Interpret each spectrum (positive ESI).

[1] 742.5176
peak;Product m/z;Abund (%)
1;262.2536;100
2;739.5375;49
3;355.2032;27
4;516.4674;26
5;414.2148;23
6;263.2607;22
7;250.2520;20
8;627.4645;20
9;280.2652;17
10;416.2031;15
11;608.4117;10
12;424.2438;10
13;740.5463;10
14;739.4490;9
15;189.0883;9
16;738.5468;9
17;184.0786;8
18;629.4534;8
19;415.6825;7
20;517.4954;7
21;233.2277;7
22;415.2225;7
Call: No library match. No confident formula. tR 14.2 min.

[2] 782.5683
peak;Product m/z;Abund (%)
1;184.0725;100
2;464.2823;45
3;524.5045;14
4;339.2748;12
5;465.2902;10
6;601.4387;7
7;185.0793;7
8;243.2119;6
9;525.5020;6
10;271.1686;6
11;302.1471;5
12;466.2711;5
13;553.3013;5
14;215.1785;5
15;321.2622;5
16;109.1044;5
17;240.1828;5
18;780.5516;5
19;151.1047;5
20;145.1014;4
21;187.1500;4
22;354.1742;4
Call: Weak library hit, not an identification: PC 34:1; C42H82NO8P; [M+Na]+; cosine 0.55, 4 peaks. No confident formula. tR 12.8 min.

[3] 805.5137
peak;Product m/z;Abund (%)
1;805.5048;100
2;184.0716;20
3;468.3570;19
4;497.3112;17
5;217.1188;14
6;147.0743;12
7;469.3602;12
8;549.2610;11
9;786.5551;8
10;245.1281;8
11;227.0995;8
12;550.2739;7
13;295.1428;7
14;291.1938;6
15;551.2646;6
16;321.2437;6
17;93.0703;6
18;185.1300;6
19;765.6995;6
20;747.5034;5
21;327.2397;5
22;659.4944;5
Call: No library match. No confident formula. Fragments with one fitting formula: 93.0703 C7H9+. tR 13.2 min.

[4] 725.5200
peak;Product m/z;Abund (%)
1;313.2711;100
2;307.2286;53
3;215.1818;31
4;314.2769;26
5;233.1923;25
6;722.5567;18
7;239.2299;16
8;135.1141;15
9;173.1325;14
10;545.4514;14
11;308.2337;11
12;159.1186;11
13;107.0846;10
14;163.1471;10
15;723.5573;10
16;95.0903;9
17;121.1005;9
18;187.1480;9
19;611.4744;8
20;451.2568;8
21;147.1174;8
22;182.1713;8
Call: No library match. No confident formula. Neutral losses: C6H12O6 to 545.4514. Fragments with one fitting formula: 173.1325 C13H17+, 147.1174 C11H15+. tR 15.2 min.

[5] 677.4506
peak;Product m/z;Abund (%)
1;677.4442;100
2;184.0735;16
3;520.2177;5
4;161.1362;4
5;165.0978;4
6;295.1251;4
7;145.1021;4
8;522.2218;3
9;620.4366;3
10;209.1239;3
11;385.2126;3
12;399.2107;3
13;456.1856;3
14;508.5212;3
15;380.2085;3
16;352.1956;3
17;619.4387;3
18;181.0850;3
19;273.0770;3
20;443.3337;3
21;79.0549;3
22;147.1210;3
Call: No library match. No confident formula. Fragments with one fitting formula: 79.0549 C6H7+. tR 9.8 min.

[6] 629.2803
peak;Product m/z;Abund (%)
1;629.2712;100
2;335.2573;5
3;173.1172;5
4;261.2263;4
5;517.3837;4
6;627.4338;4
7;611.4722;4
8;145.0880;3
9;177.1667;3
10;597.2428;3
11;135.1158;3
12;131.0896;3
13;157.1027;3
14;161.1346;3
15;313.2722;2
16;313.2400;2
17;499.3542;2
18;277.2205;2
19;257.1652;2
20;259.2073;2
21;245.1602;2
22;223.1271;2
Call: Best ion formula, uncertain: C36H38N4NaO5+. Another ion of the same compound would help confirm this. tR 13.1 min.

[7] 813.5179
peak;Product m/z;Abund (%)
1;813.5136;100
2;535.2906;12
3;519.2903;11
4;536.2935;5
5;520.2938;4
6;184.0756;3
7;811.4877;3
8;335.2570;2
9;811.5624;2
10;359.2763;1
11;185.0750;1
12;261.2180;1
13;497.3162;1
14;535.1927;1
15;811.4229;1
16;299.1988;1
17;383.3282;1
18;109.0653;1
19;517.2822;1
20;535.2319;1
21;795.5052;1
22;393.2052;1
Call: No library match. No confident formula. Fragments with one fitting formula: 109.0653 C7H9O+. tR 11.9 min.

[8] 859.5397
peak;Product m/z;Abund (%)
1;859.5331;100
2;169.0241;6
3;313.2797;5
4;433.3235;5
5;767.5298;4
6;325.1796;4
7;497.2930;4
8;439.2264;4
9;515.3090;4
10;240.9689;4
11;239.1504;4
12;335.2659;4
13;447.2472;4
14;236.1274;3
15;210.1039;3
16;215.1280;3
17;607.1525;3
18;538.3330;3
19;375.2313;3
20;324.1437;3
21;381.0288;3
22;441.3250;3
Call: Best ion formula, uncertain: C45H80O13P+. tR 8.3 min.

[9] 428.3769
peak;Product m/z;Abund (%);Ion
1;311.2940;100;C20H39O2+
2;151.0751;50;C9H11O2+
3;205.1219;45;C13H17O2+
4;177.0891;43;
5;191.1039;38;
6;428.3725;29;precursor
7;85.0250;19;
8;173.0952;15;
9;312.3032;12;
10;165.0919;11;C10H13O2+
11;144.1044;10;
12;191.1698;10;
13;221.1179;10;
14;369.2964;9;
15;187.1105;8;
16;137.0952;7;
17;189.1272;7;C13H17O+
18;203.1028;7;
19;187.0259;7;
20;171.1157;7;
21;285.1822;6;
22;159.0381;6;
Call: Best ion formula, uncertain: C25H50NO4+. tR 9.8 min.

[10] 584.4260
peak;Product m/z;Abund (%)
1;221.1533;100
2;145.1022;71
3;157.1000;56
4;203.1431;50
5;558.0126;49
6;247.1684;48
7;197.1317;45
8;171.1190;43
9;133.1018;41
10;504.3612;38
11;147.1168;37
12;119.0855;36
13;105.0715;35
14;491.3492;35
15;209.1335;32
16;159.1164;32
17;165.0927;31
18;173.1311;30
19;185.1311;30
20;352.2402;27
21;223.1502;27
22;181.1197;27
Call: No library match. No confident formula. Fragments with one fitting formula: 159.1164 C12H15+, 147.1168 C11H15+, 133.1018 C10H13+, 119.0855 C9H11+. tR 13.7 min.

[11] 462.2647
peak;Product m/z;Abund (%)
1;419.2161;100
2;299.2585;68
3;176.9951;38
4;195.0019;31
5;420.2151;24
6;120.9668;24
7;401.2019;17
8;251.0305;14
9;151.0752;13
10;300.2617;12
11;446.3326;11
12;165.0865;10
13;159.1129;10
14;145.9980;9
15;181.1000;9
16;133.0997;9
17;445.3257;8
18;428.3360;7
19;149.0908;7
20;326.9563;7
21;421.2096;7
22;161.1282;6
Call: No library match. No confident formula. Neutral losses: C3H6 to 420.2151. Fragments with one fitting formula: 159.1129 C7H15N2O2+. tR 6.2 min.

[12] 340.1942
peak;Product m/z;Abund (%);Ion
1;131.0486;100;C9H7O+
2;112.0755;58;C6H10NO+
3;164.1066;40;C10H14NO+
4;103.0525;38;
5;179.1290;29;
6;178.1217;23;
7;138.0904;22;
8;340.1917;20;precursor
9;132.0511;19;
10;161.0589;19;
11;139.0915;11;
12;190.9633;10;
13;84.0834;10;
14;137.0870;10;
15;180.1388;9;C11H18NO+
16;105.0736;9;
17;135.0490;8;
18;152.1059;8;
19;227.1023;8;
20;187.0799;8;
21;193.0761;6;
22;104.0554;6;
Call: Best ion formula, uncertain: C21H26NO3+. Class: Benzodioxoles. A better scan would help confirm this. tR 7.1 min.

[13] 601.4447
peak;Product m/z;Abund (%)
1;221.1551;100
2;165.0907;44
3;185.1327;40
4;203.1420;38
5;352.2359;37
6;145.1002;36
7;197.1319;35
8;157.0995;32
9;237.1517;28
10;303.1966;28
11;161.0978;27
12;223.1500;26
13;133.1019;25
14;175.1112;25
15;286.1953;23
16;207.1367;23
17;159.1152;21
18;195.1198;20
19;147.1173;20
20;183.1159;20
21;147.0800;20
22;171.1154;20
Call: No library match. No confident formula. Fragments with one fitting formula: 147.1173 C11H15+, 133.1019 C10H13+. tR 11.1 min.

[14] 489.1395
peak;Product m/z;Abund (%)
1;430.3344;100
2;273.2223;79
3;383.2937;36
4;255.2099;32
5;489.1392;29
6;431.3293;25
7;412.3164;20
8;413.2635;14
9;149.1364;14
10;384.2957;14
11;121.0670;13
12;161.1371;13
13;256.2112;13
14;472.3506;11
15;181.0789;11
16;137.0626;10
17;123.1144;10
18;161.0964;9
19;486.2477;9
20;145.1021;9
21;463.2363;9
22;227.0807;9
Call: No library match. No confident formula. tR 4.0 min.

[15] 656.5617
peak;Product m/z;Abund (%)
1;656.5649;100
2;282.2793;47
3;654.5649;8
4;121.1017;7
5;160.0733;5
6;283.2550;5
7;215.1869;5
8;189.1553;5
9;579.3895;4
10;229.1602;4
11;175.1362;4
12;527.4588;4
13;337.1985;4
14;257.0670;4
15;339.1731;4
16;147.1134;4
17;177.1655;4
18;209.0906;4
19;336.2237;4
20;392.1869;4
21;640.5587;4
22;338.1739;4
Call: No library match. No confident formula. Fragments with one fitting formula: 147.1134 C6H15N2O2+, 121.1017 C9H13+. tR 16.6 min.

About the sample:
Sample origin: Homo sapiens and Solanum lycopersicum mixture
Instrument: maXis
Extract: 70/30 methanol/water, SPE Oasis HLB
Serum percent: 0
Material: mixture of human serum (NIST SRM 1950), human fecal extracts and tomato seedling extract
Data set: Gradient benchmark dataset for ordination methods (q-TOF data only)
